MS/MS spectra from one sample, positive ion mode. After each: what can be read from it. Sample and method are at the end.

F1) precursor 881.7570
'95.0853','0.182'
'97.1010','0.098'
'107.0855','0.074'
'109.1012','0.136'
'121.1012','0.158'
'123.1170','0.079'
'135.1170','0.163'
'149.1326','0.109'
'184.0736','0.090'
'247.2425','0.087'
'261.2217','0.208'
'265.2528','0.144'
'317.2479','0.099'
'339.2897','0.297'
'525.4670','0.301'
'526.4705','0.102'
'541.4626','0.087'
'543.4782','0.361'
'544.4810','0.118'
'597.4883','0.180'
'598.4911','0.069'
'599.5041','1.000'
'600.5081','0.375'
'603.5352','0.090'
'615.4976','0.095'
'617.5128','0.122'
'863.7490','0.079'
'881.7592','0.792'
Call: Best ion formula, uncertain: C57H101O6+. RT = 1514 s.
Assigned peaks: 95.0853 = C7H11+; 97.1010 = C7H13+; 107.0855 = C8H11+; 109.1012 = C8H13+; 121.1012 = C9H13+; 123.1170 = C9H15+; 135.1170 = C10H15+; 149.1326 = C11H17+; 247.2425 = C18H31+; 261.2217 = C18H29O+; 265.2528 = C18H33O+; 317.2479 = C21H33O2+; 339.2897 = C21H39O3+; 525.4670 = C36H61O2+; 541.4626 = C36H61O3+; 543.4782 = C36H63O3+; 597.4883 = C39H65O4+; 599.5041 = C39H67O4+; 603.5352 = C39H71O4+; 615.4976 = C39H67O5+; 617.5128 = C39H69O5+; 863.7490 = C57H99O5+ (loss of H2O); 881.7592 = precursor

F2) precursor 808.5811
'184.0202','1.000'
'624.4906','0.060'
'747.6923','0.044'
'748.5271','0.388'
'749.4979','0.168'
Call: Best ion formula, uncertain: C44H84NNaO8P+. RT = 1145 s

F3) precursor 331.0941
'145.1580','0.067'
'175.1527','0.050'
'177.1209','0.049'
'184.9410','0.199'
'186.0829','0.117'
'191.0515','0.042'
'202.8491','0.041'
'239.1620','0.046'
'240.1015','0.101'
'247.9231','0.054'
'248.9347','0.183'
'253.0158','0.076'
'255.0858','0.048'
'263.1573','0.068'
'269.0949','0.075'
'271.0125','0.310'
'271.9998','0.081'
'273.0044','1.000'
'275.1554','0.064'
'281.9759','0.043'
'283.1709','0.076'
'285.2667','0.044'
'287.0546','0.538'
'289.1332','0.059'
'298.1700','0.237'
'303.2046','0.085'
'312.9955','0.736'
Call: Best ion formula, uncertain: C19H16NaO4+. This ion alone may not settle the call. RT = 147 s

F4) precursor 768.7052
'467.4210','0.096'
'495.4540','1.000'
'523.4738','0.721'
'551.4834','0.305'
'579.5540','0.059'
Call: Best ion formula, uncertain: C47H94NO6+. RT = 1619 s

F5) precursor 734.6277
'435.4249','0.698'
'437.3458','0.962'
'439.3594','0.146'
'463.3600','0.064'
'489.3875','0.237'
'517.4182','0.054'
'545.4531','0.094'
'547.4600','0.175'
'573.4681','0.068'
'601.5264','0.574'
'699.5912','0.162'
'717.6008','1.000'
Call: Composition C45H84NO6+; not identified further. This scan alone may not settle the call. RT = 1479 s

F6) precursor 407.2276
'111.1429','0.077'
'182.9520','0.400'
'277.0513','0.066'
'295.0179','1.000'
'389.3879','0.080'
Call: Composition C20H39O4S2+; not identified further. This scan alone may not settle the call. Some main peaks are unassigned, so the spectrum may be mixed. RT = 681 s

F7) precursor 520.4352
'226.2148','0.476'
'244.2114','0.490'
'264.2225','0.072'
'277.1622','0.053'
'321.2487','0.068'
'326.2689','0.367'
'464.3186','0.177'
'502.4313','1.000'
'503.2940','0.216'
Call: Best ion formula, uncertain: C32H58NO4+. RT = 636 s

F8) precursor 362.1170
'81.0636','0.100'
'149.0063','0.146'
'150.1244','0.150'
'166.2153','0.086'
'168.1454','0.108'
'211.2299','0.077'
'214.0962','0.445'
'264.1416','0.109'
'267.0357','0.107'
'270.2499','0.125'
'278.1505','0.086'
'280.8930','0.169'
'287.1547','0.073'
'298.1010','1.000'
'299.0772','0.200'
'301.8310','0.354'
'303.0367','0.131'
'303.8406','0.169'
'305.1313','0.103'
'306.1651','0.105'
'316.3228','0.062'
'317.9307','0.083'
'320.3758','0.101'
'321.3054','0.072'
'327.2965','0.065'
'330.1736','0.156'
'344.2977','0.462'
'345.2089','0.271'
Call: Composition C17H20N3O4S+; not identified further. This scan alone may not settle the call. RT = 180 s

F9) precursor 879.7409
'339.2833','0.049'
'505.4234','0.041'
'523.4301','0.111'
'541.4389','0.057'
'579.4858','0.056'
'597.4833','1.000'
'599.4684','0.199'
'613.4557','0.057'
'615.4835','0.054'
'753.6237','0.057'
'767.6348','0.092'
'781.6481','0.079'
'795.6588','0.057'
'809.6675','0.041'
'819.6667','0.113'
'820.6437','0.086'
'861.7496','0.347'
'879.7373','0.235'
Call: Best ion formula, uncertain: C57H99O6+. RT = 1486 s

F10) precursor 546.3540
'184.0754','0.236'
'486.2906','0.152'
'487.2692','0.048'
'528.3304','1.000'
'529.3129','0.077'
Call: Best ion formula, uncertain: C28H53NO7P+. Some main peaks are unassigned, so the spectrum may be mixed. RT = 453 s

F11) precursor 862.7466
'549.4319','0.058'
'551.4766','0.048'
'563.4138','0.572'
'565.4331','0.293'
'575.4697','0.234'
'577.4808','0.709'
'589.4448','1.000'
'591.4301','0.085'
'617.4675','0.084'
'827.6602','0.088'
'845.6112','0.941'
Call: Composition C53H100NO7+; not identified further. This scan alone may not settle the call. Some main peaks are unassigned, so the spectrum may be mixed. RT = 1520 s

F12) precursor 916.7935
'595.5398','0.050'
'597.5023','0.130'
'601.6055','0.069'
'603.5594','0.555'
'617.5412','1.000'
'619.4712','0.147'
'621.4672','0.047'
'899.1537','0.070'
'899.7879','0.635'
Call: Composition C57H106NO7+; not identified further. This scan alone may not settle the call. RT = 1542 s

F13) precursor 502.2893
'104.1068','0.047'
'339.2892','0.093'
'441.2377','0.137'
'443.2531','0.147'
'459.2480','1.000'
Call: Probably LPE 18:1, C23H46NO7P, as [M+Na]+. Estimated probability 0.83. RT = 475 s.
Assigned peaks: 104.1068 = C5H14NO+; 339.2892 = C21H39O3+; 441.2377 = C21H39NaO6P+ (loss of C2H7NO); 443.2531 = C21H41NaO6P+ (loss of C2H5NO); 459.2480 = C21H41NaO7P+ (loss of C2H5N)

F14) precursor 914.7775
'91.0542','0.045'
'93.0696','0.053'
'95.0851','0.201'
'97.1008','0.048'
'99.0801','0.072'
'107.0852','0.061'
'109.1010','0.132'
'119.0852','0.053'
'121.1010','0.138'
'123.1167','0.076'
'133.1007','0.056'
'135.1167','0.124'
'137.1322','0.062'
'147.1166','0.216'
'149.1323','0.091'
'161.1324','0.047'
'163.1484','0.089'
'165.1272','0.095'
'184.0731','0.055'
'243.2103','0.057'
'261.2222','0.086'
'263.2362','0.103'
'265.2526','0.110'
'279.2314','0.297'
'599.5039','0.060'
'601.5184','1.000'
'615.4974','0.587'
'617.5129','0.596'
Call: Best ion formula, uncertain: C57H104NO7+. RT = 1513 s.
Assigned peaks: 91.0542 = C7H7+; 93.0696 = C7H9+; 95.0851 = C7H11+; 97.1008 = C7H13+; 99.0801 = C6H11O+; 107.0852 = C8H11+; 109.1010 = C8H13+; 119.0852 = C9H11+; 121.1010 = C9H13+; 123.1167 = C9H15+; 133.1007 = C10H13+; 135.1167 = C10H15+; 137.1322 = C10H17+; 147.1166 = C11H15+; 149.1323 = C11H17+; 161.1324 = C12H17+; 163.1484 = C12H19+; 165.1272 = C11H17O+; 243.2103 = C18H27+; 261.2222 = C18H29O+; 263.2362 = C18H31O+; 265.2526 = C18H33O+; 279.2314 = C18H31O2+; 599.5039 = C39H67O4+; 601.5184 = C39H69O4+; 615.4974 = C39H67O5+; 617.5129 = C39H69O5+

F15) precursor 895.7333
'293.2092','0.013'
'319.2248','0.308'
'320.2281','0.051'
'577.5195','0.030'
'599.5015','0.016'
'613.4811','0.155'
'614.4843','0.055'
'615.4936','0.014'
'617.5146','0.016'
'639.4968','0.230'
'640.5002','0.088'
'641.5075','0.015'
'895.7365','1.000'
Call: Best ion formula, uncertain: C55H100NaO7+. RT = 1540 s.
Assigned peaks: 293.2092 = C16H30NaO3+; 319.2248 = C18H32NaO3+; 577.5195 = C37H69O4+; 615.4936 = C37H68NaO5+; 617.5146 = C39H69O5+; 639.4968 = C39H68NaO5+; 895.7365 = precursor

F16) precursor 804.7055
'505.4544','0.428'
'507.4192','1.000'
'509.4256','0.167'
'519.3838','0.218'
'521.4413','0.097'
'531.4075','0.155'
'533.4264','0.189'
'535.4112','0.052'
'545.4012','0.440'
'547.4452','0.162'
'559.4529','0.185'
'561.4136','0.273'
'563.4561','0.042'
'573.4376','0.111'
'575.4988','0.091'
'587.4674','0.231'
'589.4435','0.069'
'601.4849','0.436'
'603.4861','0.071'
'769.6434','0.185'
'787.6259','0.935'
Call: Best ion formula, uncertain: C50H94NO6+. Some main peaks are unassigned, so the spectrum may be mixed. RT = 1576 s

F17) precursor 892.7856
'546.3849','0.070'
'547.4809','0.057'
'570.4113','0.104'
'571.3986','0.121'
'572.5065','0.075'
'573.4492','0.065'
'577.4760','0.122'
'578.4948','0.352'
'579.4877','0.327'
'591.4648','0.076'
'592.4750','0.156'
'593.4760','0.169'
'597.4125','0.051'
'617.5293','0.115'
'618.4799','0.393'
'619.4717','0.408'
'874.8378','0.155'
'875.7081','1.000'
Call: Best ion formula, uncertain: C55H104NO7+. What was isolated is the M+2 isotope of that ion. RT = 1541 s

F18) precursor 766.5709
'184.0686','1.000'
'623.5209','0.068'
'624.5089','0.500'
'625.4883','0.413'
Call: Best ion formula, uncertain: C44H81NO7P+. Some main peaks are unassigned, so the spectrum may be mixed. RT = 1112 s

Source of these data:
Source: Homo sapiens
Study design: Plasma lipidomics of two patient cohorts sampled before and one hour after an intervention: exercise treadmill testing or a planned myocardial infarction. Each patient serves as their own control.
Extract: modified Folch chloroform/methanol
Method: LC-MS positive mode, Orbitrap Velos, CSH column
Material: plasma
Project: From prevention to disease perturbations: A multi-omic assessment of exercise and myocardial infarctions
Repository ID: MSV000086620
